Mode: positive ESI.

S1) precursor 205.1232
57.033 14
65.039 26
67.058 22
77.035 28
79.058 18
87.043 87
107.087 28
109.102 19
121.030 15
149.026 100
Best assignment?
Small ions: 109.102 C8H13+, 87.043 C4H7O2+, 65.039 C5H5+, 57.033 C3H5O+. No confident formula. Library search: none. Retention time: 25.5 min.

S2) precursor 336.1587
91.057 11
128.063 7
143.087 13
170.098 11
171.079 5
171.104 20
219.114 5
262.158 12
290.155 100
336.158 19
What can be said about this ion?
Losses from the precursor: CH2O2 to 290.155, C2H2O3 to 262.158. Small ions: 170.098 C12H12N+. Ranked ion formulas (unconfirmed): C13H26N3O5S+ (80% of fragment height). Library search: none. Retention time: 25.5 min.

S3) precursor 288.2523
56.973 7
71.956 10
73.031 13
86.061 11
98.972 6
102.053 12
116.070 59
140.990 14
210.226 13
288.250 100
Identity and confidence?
Small ions: 116.070 C5H10NO2+, 86.061 C4H8NO+. Ranked ion formulas (unconfirmed): C16H34NO3+ (36% of fragment height). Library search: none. Retention time: 25.5 min.

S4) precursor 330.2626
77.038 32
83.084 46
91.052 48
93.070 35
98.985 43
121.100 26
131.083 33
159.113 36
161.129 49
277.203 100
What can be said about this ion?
Ion formula C18H36NO4+; adduct and structure open. Retention time: 25.5 min.

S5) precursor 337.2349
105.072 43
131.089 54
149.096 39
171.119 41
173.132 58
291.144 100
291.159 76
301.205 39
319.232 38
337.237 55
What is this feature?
Best ion formula, uncertain: C18H34NaO4+. This ion alone may not settle the call. Much of the strong signal is not assigned to this ion. Retention time: 25.6 min.

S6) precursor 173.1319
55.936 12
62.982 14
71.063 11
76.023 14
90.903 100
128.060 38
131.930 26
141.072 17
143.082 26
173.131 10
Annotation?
Best ion formula, uncertain: C13H17+. This spectrum alone may not be enough to confirm it. Much of the strong signal is not assigned to this ion. Retention time: 25.6 min.

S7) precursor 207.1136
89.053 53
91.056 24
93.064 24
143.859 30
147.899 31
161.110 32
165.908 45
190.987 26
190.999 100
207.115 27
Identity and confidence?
No confident formula. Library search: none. Retention time: 25.6 min.

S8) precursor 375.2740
67.057 12
79.055 8 C6H7+
81.074 16
95.086 13 C7H11+
149.129 20
261.221 12 C18H29O+
268.994 16
270.992 20
279.233 100 C18H31O2+
297.238 20
What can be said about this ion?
Best ion formula, uncertain: C20H39O6+. Confidence 0.57. Retention time: 25.6 min.

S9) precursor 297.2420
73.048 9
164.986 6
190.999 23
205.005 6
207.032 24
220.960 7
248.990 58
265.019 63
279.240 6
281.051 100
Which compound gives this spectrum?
Likely siloxane background ion. Confidence 0.95. Retention time: 25.6 min.

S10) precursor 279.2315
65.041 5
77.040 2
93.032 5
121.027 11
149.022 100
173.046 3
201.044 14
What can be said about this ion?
Best ion formula, uncertain: C18H31O2+. This spectrum alone may not be enough to confirm it. Much of the strong signal is not assigned to this ion. Retention time: 25.7 min.

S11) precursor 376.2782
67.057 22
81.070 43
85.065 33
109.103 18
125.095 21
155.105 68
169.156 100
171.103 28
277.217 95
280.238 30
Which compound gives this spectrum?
Small ions: 171.103 C9H15O3+, 81.070 C6H9+. No confident formula. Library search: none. Retention time: 25.7 min.

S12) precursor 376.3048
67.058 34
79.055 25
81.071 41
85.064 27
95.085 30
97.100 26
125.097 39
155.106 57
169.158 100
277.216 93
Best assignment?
Best ion formula, uncertain: C20H42NO5+. This scan alone may not settle the call. Retention time: 25.7 min.

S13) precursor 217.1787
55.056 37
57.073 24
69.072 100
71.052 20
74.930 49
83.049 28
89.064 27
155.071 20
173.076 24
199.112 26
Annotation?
C12H25O3+; most likely C12H24O3 as [M+H]+. No structure assigned. Much of the strong signal is not assigned to this ion. Retention time: 25.7 min.

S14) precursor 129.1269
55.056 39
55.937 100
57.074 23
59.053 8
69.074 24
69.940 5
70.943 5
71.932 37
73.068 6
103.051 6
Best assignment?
C8H17O+; most likely C8H16O as [M+H]+. No structure assigned. Much of the strong signal is not assigned to this ion. Retention time: 25.7 min.

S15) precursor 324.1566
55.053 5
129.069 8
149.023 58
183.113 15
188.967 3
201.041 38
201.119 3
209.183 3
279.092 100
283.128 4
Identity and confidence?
Ion formula C18H23NNaO3+; adduct and structure open. This ion alone may not settle the call. Retention time: 25.8 min.

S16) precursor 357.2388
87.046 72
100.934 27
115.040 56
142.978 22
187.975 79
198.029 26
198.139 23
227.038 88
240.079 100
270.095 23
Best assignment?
No confident formula. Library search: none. Retention time: 25.8 min.

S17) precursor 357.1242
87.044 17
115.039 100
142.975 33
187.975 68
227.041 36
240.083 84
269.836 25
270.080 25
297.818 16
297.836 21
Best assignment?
Small ions: 115.039 C5H7O3+, 87.044 C4H7O2+. No confident formula. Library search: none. Retention time: 25.8 min.

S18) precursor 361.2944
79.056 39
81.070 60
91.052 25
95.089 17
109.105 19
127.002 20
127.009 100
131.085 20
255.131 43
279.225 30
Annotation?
Small ions: 131.085 C10H11+, 81.070 C6H9+. No confident formula. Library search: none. Retention time: 25.8 min.

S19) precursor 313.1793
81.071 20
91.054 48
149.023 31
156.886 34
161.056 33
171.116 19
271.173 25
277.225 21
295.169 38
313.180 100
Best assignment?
Ion formula C20H25O3+; adduct and structure open. Retention time: 25.9 min.

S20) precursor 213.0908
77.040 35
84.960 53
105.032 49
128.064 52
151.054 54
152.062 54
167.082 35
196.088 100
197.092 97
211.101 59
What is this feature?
Small ions: 77.040 C6H5+. No confident formula. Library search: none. Retention time: 25.9 min.

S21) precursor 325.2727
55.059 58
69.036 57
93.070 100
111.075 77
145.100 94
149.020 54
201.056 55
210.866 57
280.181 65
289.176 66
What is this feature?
Best ion formula, uncertain: C20H37O3+. Much of the strong signal is not assigned to this ion. Retention time: 25.9 min.

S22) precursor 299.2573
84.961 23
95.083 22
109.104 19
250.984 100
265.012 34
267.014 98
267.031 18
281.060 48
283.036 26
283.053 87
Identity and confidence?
Best ion formula, uncertain: C18H35O3+. Much of the strong signal is not assigned to this ion. Retention time: 25.9 min.

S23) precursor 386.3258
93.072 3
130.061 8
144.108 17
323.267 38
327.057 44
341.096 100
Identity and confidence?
Best ion formula, uncertain: C22H44NO4+. Much of the strong signal is not assigned to this ion. Retention time: 25.9 min.

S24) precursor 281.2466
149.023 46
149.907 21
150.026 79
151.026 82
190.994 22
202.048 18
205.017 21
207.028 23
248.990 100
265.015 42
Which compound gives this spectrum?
Best ion formula, uncertain: C18H33O2+. This spectrum alone may not be enough to confirm it. Much of the strong signal is not assigned to this ion. Retention time: 25.9 min.

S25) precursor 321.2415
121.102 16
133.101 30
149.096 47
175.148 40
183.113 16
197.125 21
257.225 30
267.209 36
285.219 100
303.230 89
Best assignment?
Ion formula C20H33O3+; adduct and structure open. This scan alone may not settle the call. Retention time: 26.0 min.

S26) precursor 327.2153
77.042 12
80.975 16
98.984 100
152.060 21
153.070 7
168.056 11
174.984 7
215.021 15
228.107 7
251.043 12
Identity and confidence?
Best ion formula, uncertain: C18H31O5+. This spectrum alone may not be enough to confirm it. Much of the strong signal is not assigned to this ion. Retention time: 26.0 min.

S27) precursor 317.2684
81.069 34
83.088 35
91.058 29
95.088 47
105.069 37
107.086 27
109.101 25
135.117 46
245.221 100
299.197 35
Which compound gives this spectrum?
Best ion formula, uncertain: C18H37O4+. Much of the strong signal is not assigned to this ion. Retention time: 26.0 min.

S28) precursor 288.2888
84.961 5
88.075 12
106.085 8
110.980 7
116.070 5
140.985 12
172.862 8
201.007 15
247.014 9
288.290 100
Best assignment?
Best ion formula, uncertain: C17H38NO2+. Retention time: 26.1 min.

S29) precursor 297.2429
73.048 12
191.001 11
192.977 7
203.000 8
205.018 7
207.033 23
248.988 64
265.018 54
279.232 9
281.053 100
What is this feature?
Likely siloxane background ion. Confidence 0.95. Retention time: 26.1 min.

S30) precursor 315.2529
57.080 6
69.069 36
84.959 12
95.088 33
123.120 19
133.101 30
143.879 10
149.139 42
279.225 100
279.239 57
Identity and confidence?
Best ion formula, uncertain: C18H35O4+. Retention time: 26.1 min.

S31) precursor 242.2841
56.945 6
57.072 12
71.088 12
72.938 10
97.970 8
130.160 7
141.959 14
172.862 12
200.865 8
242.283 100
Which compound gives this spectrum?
Best ion formula, uncertain: C16H36N+. Retention time: 26.1 min.

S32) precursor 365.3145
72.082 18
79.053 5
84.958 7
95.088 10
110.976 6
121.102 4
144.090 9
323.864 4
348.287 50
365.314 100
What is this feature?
Ion formula C22H41N2O2+; adduct and structure open. This scan alone may not settle the call. Retention time: 26.3 min.

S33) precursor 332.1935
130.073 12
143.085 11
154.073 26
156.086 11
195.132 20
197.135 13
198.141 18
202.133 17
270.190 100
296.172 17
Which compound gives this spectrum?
No confident formula. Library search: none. Retention time: 26.3 min.

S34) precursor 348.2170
143.084 9
169.099 7
173.097 7 C12H13O+
183.112 8
213.122 10
239.175 10
269.189 100 C19H25O+
295.169 17 C20H23O2+
313.186 11
331.191 23 C20H27O4+
Best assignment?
C20H30NO4+; most likely C20H26O4 as [M+NH4]+. No structure assigned. Confidence 0.81. Retention time: 26.3 min.

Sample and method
Source given for the study: vinegar
Instrument: Agilent 5977B,  TripleTOF5600
Material: commercial vinegar
Title: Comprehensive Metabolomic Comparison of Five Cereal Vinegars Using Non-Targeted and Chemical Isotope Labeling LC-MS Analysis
